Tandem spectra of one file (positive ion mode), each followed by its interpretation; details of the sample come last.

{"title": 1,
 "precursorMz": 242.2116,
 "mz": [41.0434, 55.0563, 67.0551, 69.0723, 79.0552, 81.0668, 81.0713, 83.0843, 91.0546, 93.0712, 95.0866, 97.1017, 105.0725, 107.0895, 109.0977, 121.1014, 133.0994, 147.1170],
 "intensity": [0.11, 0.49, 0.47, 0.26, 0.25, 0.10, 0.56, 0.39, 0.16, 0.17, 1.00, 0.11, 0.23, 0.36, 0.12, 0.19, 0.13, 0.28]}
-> The ion is C14H28NO2+. A better scan would help confirm this. RT = 336 s

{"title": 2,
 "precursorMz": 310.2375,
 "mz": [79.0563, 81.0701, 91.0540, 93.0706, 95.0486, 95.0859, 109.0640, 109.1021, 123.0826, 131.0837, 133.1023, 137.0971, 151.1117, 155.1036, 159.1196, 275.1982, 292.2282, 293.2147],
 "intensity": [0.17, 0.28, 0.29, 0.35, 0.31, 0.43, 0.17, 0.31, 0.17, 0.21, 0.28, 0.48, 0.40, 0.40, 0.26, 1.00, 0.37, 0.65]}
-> The ion is C18H32NO3+. Estimated probability 1.00. RT = 336 s.
Peaks: 292.2282 C18H30NO2+ | 151.1117 C10H15O+ | 137.0971 C9H13O+ | 133.1023 C10H13+ | 109.1021 C8H13+ | 109.0640 C7H9O+ | 95.0859 C7H11+ | 95.0486 C6H7O+ | 93.0706 C7H9+ | 91.0540 C7H7+ | 81.0701 C6H9+

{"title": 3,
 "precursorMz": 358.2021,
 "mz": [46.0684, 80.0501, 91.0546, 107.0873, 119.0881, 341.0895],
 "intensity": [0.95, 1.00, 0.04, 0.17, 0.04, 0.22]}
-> Best ion formula, uncertain: C21H28NO4+. Much of the strong signal is not assigned to this ion. RT = 336 s

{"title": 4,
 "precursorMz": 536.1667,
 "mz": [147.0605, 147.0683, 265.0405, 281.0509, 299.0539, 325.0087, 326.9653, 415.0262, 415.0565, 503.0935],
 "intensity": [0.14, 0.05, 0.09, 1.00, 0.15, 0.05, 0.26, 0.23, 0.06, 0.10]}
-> Likely siloxane background ion. A better scan would help confirm this. Estimated probability 0.93. RT = 337 s

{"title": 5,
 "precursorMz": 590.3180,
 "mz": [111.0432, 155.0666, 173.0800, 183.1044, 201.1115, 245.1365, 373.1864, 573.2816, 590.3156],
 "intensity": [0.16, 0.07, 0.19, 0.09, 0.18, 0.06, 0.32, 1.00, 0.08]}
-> Ion C28H48NO12+, likely [M+NH4]+ of C28H44O12; structure open. RT = 337 s

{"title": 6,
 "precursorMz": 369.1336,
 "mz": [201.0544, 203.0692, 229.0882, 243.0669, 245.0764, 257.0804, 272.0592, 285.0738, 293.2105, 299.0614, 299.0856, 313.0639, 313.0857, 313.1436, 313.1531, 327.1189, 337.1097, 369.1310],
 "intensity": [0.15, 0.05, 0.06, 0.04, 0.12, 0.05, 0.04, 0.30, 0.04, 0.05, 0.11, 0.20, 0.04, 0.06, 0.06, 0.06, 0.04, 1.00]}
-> Best ion formula, uncertain: C21H21O6+. RT = 338 s

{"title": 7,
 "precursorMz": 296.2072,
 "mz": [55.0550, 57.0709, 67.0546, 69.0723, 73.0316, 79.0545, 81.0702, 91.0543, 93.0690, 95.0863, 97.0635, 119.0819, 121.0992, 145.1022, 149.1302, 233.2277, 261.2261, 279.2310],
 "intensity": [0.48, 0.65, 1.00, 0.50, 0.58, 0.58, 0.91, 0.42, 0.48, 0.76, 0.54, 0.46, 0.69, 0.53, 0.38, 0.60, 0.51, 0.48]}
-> By mass alone: 95.0863 C7H11+, 91.0543 C7H7+, 81.0702 C6H9+, 79.0545 C6H7+, 67.0546 C5H7+, 57.0709 C4H9+, 55.0550 C4H7+. Commonly read as 91.0543 (benzyl or tropylium), though other structures fit. Ranked ion formulas (unconfirmed): C13H30NO6+ (48% of fragment height). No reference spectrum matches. RT = 339 s

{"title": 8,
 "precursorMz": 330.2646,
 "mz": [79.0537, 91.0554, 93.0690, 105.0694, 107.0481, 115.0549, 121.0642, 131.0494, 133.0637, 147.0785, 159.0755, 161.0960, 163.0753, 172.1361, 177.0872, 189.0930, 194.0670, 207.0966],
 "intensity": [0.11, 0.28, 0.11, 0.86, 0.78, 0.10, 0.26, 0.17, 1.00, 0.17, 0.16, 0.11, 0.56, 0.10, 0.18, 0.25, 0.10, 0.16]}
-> Best ion formula, uncertain: C18H36NO4+. Estimated probability 0.77. RT = 339 s.
Peaks: 163.0753 C10H11O2+ | 161.0960 C11H13O+ | 131.0494 C9H7O+ | 121.0642 C8H9O+ | 115.0549 C9H7+ | 107.0481 C7H7O+ | 105.0694 C8H9+ | 93.0690 C7H9+ | 91.0554 C7H7+ | 79.0537 C6H7+

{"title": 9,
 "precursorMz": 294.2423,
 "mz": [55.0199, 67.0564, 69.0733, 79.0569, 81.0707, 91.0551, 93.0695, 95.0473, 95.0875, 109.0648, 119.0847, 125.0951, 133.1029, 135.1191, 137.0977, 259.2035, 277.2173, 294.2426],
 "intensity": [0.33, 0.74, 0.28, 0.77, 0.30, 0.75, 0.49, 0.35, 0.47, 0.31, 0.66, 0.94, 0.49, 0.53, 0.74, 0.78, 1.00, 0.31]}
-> The ion is C18H32NO2+. RT = 341 s

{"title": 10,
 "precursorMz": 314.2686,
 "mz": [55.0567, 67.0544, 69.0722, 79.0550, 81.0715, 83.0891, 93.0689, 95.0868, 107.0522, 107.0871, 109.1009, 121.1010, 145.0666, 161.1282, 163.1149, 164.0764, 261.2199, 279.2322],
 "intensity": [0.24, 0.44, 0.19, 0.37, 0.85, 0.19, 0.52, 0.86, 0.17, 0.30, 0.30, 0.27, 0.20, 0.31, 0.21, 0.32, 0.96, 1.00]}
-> The ion is C18H36NO3+. A better scan would help confirm this. RT = 341 s

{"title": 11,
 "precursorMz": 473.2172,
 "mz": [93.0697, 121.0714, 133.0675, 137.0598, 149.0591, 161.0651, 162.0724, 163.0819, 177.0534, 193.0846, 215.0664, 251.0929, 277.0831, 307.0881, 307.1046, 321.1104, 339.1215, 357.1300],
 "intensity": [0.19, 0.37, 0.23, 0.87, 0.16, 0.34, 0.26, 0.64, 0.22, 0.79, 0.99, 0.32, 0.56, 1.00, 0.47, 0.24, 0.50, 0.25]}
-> Best ion formula, uncertain: C26H33O8+. A better scan would help confirm this. RT = 341 s

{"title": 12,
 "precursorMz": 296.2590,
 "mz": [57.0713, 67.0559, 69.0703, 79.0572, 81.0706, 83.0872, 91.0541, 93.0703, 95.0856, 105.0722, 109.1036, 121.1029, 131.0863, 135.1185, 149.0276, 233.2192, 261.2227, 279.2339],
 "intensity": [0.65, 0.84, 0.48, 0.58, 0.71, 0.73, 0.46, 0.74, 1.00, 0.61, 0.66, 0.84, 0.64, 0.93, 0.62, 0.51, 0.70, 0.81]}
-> The ion is C18H34NO2+. A better scan would help confirm this. Much of the strong signal is not assigned to this ion. RT = 342 s

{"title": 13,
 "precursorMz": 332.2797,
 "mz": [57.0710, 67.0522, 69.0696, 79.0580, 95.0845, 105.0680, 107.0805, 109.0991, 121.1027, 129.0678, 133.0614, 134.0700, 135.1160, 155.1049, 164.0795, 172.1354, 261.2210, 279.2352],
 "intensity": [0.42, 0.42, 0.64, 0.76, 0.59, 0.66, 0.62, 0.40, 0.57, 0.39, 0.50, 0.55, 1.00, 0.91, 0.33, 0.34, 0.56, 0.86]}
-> Best ion formula, uncertain: C18H38NO4+. Much of the strong signal is not assigned to this ion. RT = 342 s

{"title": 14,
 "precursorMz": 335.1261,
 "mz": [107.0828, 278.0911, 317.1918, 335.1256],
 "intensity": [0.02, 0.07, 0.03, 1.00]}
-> Best ion formula, uncertain: C19H20NaO4+. Estimated probability 0.52. RT = 342 s.
Structure candidates for C19H20O4 [M+Na]+, most likely first: [4-(4-cyclohexylidene-5-oxofuran-2-yl)phenyl] propanoate, CCC(=O)Oc1ccc(C2=CC(=C3CCCCC3)C(=O)O2)cc1, p=11% | not listed, p=89%
Peaks: 335.1256 C19H20NaO4+ (precursor) | 278.0911 C16H15NaO3+•

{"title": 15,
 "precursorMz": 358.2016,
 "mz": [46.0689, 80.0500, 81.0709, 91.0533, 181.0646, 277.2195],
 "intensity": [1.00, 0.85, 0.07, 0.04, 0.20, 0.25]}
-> Best ion formula, uncertain: C21H28NO4+. A better scan would help confirm this. Much of the strong signal is not assigned to this ion. RT = 343 s

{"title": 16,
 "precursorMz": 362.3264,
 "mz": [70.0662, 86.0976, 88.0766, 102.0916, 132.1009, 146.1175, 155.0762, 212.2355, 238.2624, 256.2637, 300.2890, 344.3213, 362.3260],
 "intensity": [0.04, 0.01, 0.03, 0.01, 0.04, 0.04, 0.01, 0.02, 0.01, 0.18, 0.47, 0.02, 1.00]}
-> [M+H]+ of C20H43NO4; a weak lead is CCCCCCCCCCCCN(CCOCCO)CCOCCO or something close to it. Likely class: Organonitrogen compounds. Estimated probability 0.55. RT = 343 s.
Structure candidates for C20H43NO4 [M+H]+, most likely first: CCCCCCCCCCCCN(CCOCCO)CCOCCO, p=55% | not listed, p=45%
Peaks: 362.3260 C20H44NO4+ (precursor) | 300.2890 C18H38NO2+ | 256.2637 C16H34NO+ | 146.1175 C7H16NO2+ | 132.1009 C6H14NO2+ | 88.0766 C4H10NO+ | 70.0662 C4H8N+

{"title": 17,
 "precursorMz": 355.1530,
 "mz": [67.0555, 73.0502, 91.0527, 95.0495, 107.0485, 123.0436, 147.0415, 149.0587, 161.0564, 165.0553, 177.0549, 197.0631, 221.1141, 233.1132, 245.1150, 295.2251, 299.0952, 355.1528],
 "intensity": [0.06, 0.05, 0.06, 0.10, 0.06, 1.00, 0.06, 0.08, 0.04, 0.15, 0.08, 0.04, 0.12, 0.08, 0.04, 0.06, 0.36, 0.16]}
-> Ion C21H23O5+, likely [M+H]+ of C21H22O5; structure open. A better scan would help confirm this. Estimated probability 0.71. RT = 345 s.
Peaks: 355.1528 C21H23O5+ (precursor) | 177.0549 C10H9O3+ | 165.0553 C9H9O3+ | 149.0587 C9H9O2+ | 123.0436 C7H7O2+ | 107.0485 C7H7O+ | 95.0495 C6H7O+

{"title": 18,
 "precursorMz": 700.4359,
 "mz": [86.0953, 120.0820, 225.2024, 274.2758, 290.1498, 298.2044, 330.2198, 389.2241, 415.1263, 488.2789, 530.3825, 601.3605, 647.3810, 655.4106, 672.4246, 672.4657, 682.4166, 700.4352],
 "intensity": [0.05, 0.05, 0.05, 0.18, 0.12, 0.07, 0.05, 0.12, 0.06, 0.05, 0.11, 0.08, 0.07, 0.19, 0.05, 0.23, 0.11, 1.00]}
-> By mass alone: 120.0820 C8H10N+. Commonly read as 120.0820 (phenylalanine immonium), though other structures fit. Formula: undetermined. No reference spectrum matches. RT = 349 s

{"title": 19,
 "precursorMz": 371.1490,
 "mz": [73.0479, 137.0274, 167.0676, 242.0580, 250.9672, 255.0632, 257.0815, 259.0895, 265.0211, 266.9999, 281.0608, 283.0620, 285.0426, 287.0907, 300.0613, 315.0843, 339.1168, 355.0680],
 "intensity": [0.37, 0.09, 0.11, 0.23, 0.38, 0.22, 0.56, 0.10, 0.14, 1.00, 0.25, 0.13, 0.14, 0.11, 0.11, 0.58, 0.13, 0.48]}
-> Best ion formula, uncertain: C21H23O6+. Much of the strong signal is not assigned to this ion. RT = 350 s

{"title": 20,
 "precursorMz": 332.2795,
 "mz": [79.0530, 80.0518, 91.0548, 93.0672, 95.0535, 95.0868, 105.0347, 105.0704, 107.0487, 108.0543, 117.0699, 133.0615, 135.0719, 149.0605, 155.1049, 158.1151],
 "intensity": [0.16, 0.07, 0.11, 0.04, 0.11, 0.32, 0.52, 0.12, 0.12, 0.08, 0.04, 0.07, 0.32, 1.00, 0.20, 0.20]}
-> Best ion formula, uncertain: C18H38NO4+. A better scan would help confirm this. RT = 350 s

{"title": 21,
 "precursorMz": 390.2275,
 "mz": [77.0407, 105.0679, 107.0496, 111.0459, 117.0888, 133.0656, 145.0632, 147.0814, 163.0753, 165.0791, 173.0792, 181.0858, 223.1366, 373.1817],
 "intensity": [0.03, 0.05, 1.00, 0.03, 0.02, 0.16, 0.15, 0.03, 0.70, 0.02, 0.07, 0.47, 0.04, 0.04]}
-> Ion C22H32NO5+, likely [M+NH4]+ of C22H28O5; structure open. Likely class: Benzene and substituted derivatives. Estimated probability 0.89. RT = 352 s.
Structure candidates for C22H28O5 [M+NH4]+, most likely first: CC(C)OCC(O)COc1ccc(Cc2ccc(OCC3CO3)cc2)cc1 (in silico), p=16% | not listed, p=84%
Peaks: 181.0858 C10H13O3+ | 163.0753 C10H11O2+ | 133.0656 C9H9O+ | 107.0496 C7H7O+

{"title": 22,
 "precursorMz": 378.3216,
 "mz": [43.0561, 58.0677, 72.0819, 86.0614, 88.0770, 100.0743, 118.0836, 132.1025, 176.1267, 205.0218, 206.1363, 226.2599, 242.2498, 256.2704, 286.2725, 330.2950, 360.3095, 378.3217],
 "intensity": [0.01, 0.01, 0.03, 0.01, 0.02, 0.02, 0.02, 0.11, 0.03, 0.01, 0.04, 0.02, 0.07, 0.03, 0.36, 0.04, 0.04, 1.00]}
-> The ion is C20H44NO5+. A better scan would help confirm this. Estimated probability 0.95. RT = 353 s.
Structure candidates for C20H44NO5 [M]+, most likely first: CCCCCCCCCCCC[N+](CCO)(CC(O)CO)CC(O)CO (in silico), p=18% | not listed, p=82%
Peaks: 378.3217 C20H44NO5+ (precursor) | 360.3095 C20H42NO4+ | 286.2725 C17H36NO2+ | 132.1025 C6H14NO2+ | 72.0819 C4H10N+

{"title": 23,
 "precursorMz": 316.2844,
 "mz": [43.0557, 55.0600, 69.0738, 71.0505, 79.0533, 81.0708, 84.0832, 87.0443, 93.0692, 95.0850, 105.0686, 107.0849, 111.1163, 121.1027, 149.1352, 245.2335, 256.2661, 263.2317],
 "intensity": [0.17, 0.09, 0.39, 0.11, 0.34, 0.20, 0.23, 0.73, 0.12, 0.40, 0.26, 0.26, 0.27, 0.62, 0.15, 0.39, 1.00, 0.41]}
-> The ion is C18H38NO3+. A better scan would help confirm this. RT = 353 s

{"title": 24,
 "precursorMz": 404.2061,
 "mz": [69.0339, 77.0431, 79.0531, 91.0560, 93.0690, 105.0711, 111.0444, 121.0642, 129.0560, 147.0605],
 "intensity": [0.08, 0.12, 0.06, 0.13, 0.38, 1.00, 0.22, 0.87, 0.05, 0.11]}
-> Best ion formula, uncertain: C22H30NO6+. Another ion of the same compound would help confirm this. Estimated probability 0.90. RT = 353 s.
Peaks: 121.0642 C8H9O+ | 111.0444 C6H7O2+ | 93.0690 C7H9+ | 69.0339 C4H5O+

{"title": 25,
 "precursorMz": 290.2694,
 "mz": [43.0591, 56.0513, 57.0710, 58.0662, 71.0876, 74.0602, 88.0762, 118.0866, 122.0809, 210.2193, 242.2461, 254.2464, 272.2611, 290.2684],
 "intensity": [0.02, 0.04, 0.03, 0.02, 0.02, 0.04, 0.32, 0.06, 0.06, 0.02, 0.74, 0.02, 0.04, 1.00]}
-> The ion is C16H36NO3+. A better scan would help confirm this. RT = 354 s

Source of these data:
Mass spectrometer: TripleTOF 5600
Sample metadata: run type: pooled QC; method: positive mode, TripleTOF 5600
Study: Nitrogen deposition soil samples
Accession: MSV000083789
